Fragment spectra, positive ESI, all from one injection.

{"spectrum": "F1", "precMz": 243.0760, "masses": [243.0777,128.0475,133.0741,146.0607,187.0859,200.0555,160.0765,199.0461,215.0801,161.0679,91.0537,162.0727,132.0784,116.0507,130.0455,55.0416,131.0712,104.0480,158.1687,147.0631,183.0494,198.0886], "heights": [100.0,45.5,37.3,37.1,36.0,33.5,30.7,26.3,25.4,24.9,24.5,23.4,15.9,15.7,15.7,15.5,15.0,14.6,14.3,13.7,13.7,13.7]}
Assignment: Tentative composition C13H11N2O3+. Observed at 4.7 min.

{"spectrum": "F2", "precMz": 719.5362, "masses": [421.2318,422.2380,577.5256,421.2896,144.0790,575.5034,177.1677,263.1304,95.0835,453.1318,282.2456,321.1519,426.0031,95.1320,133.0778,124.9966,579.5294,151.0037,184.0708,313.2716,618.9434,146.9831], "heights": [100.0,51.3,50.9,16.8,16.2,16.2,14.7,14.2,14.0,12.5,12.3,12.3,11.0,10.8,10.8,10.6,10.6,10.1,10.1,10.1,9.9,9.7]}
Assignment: Tentative composition C39H77NO8P+. What was isolated is the M+1 isotope of that ion. Observed at 7.1 min.

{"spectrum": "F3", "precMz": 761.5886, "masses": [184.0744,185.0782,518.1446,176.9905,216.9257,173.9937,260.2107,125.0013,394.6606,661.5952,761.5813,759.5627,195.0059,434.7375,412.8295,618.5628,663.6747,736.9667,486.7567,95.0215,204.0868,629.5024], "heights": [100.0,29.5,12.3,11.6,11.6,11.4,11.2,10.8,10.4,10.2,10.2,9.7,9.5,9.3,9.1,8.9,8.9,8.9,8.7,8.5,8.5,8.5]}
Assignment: Tentative composition C42H83NO8P+. What was isolated is the M+1 isotope of that ion. Observed at 13.3 min.

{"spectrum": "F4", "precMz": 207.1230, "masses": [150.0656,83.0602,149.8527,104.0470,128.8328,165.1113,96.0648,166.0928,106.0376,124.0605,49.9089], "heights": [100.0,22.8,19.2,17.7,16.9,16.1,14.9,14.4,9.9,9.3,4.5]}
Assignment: Precursor loses C2H2O to 165.1113. Small ions: 83.0602 C4H7N2+. Observed at 11.8 min.

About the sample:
Species named by the depositors: Homo sapiens
Instrument: maXis
Preparation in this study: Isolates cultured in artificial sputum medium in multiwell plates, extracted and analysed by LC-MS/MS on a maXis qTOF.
Medium: artificial sputum medium
Material: culture
Project: CF Strains ASM Media
